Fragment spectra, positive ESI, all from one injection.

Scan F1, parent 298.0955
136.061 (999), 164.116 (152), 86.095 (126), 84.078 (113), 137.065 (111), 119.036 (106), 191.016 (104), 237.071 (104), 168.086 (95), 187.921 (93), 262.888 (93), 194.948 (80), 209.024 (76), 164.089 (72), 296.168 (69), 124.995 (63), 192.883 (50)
Ion formula probably C11H16N5O3S+. A better scan would help confirm this. (p = 0.53). Eluted at 165 s.
Peaks: m/z 136.061 C5H6N5+ | m/z 119.036 C7H5NO+•
Structure candidates for C11H15N5O3S [M+H]+, most likely first: 5'-methylthioadenosine, CSCC1OC(n2cnc3c(N)ncnc32)C(O)C1O (0.15) | something else (0.85)

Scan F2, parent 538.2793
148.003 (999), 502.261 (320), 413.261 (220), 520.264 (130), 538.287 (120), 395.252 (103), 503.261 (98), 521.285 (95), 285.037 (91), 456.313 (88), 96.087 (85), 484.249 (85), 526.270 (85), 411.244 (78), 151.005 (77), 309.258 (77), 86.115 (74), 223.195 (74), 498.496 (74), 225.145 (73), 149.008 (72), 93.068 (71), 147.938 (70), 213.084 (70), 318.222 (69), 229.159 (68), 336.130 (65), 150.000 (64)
C26H45NNaO7S+; most likely C26H45NO7S as [M+Na]+. No structure assigned. (p = 0.71). Eluted at 261 s.
Peaks: m/z 538.287 precursor | m/z 413.261 C22H39NO4S+• | m/z 229.159 C16H21O+ | m/z 151.005 C4H7O4S+

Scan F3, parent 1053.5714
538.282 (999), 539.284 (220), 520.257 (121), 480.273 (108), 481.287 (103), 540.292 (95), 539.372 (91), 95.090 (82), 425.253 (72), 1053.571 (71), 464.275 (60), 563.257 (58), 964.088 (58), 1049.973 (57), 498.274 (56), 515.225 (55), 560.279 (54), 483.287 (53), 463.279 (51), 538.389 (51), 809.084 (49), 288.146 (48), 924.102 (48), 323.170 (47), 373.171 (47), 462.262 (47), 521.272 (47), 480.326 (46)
Ion formula probably C52H90N2NaO14S2+. Much of the strong signal is not assigned to this ion. Eluted at 265 s.

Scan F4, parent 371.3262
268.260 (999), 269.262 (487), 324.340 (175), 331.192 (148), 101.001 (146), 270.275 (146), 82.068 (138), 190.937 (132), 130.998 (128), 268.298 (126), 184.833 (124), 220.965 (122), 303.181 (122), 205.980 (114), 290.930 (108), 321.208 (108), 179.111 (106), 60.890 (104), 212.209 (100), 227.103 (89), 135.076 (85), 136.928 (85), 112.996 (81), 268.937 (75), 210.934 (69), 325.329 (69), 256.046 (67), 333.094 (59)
Composition C21H43N2O3+; not identified further. A better scan would help confirm this. Much of the strong signal is not assigned to this ion. Eluted at 366 s.

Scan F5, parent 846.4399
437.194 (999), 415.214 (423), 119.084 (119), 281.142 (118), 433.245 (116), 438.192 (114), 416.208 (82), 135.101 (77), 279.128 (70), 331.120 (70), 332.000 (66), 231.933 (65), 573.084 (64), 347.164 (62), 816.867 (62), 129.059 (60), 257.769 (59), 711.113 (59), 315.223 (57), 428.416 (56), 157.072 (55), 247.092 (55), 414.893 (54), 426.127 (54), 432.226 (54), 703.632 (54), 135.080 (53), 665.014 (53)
Ion formula probably C48H64NO12+. This ion alone may not settle the call. (p = 0.71). Eluted at 371 s.
Peaks: m/z 438.192 C25H28NO6+ | m/z 437.194 C26H29O6+ | m/z 433.245 C21H37O9+ | m/z 416.208 C23H30NO6+ | m/z 347.164 C23H23O3+ | m/z 281.142 C18H19NO2+• | m/z 135.101 C6H15O3+ | m/z 135.080 C9H11O+

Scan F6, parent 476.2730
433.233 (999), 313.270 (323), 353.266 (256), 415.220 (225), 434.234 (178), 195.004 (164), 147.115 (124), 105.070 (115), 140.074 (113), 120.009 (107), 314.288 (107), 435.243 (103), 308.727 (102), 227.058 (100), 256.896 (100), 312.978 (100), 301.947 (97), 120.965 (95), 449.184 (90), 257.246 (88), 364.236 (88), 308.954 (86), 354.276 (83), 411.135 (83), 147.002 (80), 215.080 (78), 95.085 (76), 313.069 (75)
A weak lead: LPE 16:0, C21H44NO7P, [M+Na]+. (p = 0.54). Eluted at 405 s.
Peaks: m/z 433.233 C19H39NaO7P+ | m/z 415.220 C19H37NaO6P+ | m/z 354.276 C17H41NO4P+ | m/z 353.266 C19H38NaO4+ | m/z 257.246 C16H33O2+ | m/z 215.080 C8H17NaO3P+ | m/z 195.004 C3H9NaO6P+ | m/z 105.070 C8H9+ | m/z 95.085 C7H11+

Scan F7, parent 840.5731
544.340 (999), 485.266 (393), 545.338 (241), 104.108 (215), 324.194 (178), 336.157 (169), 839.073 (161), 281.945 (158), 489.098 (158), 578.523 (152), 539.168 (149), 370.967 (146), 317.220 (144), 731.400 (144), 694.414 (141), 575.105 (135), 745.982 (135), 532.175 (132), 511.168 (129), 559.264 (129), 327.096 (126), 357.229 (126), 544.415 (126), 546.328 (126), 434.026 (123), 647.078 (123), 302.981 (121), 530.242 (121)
Ion formula probably C46H83NO10P+. Eluted at 421 s.

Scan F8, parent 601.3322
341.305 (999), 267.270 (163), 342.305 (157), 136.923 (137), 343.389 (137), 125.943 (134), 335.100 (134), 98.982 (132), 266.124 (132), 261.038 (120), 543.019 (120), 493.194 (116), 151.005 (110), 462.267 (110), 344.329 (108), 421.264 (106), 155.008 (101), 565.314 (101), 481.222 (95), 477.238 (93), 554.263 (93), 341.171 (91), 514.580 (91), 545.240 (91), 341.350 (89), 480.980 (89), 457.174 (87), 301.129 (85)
Ion formula probably C27H54O12P+. A better scan would help confirm this. Eluted at 438 s.

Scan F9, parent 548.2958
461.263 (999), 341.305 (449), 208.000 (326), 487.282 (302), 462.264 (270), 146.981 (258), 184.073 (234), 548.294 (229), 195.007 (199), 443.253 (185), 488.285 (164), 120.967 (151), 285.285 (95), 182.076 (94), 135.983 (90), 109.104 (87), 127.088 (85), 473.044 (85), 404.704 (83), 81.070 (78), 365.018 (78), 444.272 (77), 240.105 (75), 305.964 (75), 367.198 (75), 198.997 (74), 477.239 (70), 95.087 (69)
A weak lead: LPS 18:0, C24H48NO9P, [M+Na]+. (p = 0.60). Eluted at 441 s.
Peaks: m/z 548.294 precursor | m/z 487.282 C23H45NaO7P+ | m/z 341.305 C21H41O3+ | m/z 198.997 C2H9NaO7P+ | m/z 146.981 C2H5NaO4P+ | m/z 81.070 C6H9+

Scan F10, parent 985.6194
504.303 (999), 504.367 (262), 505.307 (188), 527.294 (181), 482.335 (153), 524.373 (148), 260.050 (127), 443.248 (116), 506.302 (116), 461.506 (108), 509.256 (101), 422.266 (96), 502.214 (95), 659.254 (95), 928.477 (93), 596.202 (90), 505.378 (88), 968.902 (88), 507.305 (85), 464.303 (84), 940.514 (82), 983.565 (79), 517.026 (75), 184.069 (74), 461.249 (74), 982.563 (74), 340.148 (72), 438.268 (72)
Ion formula probably C46H96N2NaO14P2+. A better scan would help confirm this. (p = 0.77). Eluted at 445 s.
Peaks: m/z 659.254 C25H50NaO14P2+ | m/z 461.506 C33H65+

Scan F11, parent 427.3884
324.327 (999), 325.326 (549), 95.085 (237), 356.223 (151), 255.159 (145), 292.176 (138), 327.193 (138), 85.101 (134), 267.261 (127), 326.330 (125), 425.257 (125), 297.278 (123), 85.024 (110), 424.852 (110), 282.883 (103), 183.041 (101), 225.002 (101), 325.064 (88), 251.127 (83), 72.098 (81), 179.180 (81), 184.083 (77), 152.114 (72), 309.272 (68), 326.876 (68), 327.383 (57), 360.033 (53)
C25H51N2O3+; most likely C25H50N2O3 as [M+H]+. No structure assigned. Much of the strong signal is not assigned to this ion. Eluted at 450 s.

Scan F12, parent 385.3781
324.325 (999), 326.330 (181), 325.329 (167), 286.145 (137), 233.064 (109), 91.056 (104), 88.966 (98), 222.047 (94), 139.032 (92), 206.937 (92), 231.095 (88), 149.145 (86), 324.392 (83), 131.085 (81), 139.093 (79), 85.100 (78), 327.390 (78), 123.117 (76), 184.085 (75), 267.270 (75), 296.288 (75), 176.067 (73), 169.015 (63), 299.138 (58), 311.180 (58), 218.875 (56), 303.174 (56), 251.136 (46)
Ion formula probably C23H49N2O2+. (p = 0.56). Eluted at 465 s.
Peaks: m/z 324.325 C21H42NO+ | m/z 131.085 C10H11+ | m/z 123.117 C9H15+
Structure candidates for C23H48N2O2 [M+H]+, most likely first: N,N-dimethyl-3-(octadecanoylamino)propan-1-amine oxide, CCCCCCCCCCCCCCCCCC(=O)NCCC[N+](C)(C)[O-] (0.14) | something else (0.86)

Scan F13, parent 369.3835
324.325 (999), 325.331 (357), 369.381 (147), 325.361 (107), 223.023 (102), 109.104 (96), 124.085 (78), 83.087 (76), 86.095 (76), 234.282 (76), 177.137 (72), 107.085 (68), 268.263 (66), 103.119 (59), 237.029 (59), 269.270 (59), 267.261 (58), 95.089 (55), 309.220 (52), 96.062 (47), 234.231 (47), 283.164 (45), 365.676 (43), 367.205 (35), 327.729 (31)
C23H49N2O+; most likely C23H48N2O as [M+H]+. No structure assigned. (p = 0.83). Eluted at 477 s.
Peaks: m/z 369.381 precursor | m/z 324.325 C21H42NO+ | m/z 268.263 C17H34NO+ | m/z 107.085 C8H11+
Structure candidates for C23H48N2O [M+H]+, most likely first: Stearamidopropyl dimethylamine, CCCCCCCCCCCCCCCCCC(=O)NCCCN(C)C (0.39) | N-[3-(dimethylamino)propyl]-16-methylheptadecanamide, CC(C)CCCCCCCCCCCCCCC(=O)NCCCN(C)C (0.19) | N-[1-(dimethylamino)propan-2-yl]octadecanamide, CCCCCCCCCCCCCCCCCC(=O)NC(C)CN(C)C (0.07) | something else (0.35)

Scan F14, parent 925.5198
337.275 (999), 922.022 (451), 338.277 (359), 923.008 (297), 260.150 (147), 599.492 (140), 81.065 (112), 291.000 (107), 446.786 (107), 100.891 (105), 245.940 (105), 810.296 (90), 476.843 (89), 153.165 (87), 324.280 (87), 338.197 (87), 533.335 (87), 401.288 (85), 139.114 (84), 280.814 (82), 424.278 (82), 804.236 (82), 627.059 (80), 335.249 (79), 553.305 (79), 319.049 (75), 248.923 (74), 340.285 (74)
Likely CCCCCC=CCC=CCCCCCCCC(=O)OCC(O)COP(=O)(O)OCC(O)COP(=O)(O)OCC(O)COC(=O)CCCCCCCC=CCC=CCCCCC or a close isomer (C45H82O15P2, [M+H]+). Eluted at 500 s.

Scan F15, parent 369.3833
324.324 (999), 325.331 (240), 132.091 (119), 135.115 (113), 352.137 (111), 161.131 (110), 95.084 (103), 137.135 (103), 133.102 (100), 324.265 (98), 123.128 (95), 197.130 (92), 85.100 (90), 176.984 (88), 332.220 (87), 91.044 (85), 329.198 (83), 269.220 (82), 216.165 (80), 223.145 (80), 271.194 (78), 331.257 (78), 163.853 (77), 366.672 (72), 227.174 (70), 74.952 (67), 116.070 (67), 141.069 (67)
Ion formula probably C23H49N2O+. Eluted at 505 s.

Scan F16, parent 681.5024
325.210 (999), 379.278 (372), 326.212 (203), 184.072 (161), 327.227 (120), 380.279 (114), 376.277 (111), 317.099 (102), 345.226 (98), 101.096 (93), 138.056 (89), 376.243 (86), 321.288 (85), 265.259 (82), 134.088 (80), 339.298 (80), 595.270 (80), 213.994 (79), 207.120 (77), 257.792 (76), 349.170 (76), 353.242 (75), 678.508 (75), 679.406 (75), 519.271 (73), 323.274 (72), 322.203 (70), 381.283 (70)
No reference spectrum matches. Formula: undetermined. Small ions: 138.056 C7H8NO2+, 101.096 C6H13O+. Eluted at 521 s.

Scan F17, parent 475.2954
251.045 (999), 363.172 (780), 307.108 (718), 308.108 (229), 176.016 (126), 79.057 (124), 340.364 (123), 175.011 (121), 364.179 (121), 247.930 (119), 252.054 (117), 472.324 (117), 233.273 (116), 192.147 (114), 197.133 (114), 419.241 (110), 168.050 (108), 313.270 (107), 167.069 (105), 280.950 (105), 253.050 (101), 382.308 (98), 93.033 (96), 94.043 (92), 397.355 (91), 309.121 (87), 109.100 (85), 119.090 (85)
Ion formula probably C28H44O4P+. (p = 0.79). Eluted at 521 s.
Peaks: m/z 363.172 C20H28O4P+ | m/z 307.108 C16H20O4P+ | m/z 252.054 C12H13O4P+• | m/z 251.045 C12H12O4P+ | m/z 197.133 C15H17+ | m/z 93.033 C6H5O+
Structure candidates for C28H43O4P [M+H]+, most likely first: CC(C)(C)CC(C)(C)c1ccc(OP(=O)(O)Oc2ccc(C(C)(C)CC(C)(C)C)cc2)cc1 (0.20) | bis(4-tert-butylphenyl) 2-ethylhexyl phosphate, CCCCC(CC)COP(=O)(Oc1ccc(C(C)(C)C)cc1)Oc1ccc(C(C)(C)C)cc1 (0.16) | bis(4-octylphenyl) hydrogen phosphate, CCCCCCCCc1ccc(OP(=O)(O)Oc2ccc(CCCCCCCC)cc2)cc1 (0.05) | bis(2,4-ditert-butylphenyl) hydrogen phosphate, CC(C)(C)c1ccc(OP(=O)(O)Oc2ccc(C(C)(C)C)cc2C(C)(C)C)c(C(C)(C)C)c1 (0.04) | 2-hexyldecyl diphenyl phosphate, CCCCCCCCC(CCCCCC)COP(=O)(Oc1ccccc1)Oc1ccccc1 (0.04) | something else (0.51)

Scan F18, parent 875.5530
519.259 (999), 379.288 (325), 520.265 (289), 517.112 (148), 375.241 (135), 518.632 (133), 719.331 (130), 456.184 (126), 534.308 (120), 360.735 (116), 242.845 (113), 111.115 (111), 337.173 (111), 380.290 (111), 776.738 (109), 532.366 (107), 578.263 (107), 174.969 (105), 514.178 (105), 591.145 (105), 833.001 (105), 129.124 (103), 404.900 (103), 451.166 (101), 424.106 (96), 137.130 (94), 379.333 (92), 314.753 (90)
Ion formula probably C46H81N2NaO10P+. This ion alone may not settle the call. Eluted at 522 s.

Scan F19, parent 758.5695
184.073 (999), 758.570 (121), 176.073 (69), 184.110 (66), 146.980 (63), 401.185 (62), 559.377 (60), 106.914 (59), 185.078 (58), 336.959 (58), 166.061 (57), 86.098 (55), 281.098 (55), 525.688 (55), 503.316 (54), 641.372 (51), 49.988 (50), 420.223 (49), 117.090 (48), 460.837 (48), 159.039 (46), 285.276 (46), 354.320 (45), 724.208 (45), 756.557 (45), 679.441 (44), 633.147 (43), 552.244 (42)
Probably PC 34:2, C42H80NO8P, as [M+H]+. (p = 0.74). Eluted at 524 s.
Peaks: m/z 758.570 precursor | m/z 559.377 C30H56O7P+ | m/z 503.316 C26H48O7P+ | m/z 401.185 C23H30O4P+ | m/z 184.110 C6H19NO3P+ | m/z 184.073 C5H15NO4P+

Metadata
Organism: Mus musculus
Acquired on: maXis
Preparation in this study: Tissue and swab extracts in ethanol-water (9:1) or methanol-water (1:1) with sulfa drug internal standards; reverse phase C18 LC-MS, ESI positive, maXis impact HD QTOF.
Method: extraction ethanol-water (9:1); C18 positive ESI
Health: healthy
Sex: female
Genotype: germ free
Extract: ethanol-water (9:1)
Title: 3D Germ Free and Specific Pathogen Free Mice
Tags: mouse
Accession: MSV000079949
